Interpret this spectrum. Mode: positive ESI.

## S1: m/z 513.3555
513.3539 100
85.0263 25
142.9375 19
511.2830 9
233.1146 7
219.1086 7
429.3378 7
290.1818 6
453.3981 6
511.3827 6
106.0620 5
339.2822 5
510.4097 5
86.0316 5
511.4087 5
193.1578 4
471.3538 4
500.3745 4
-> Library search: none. Formula: undetermined. Retention 11.7 min.

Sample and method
Organism or sample type: Mus musculus
MS platform: maXis
Preparation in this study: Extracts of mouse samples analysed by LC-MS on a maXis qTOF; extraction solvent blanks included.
Genotype: Iga knockout
Model: MUP-uPA
Dataset: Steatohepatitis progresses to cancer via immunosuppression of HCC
Tags: HCC, NAFLD, NASH
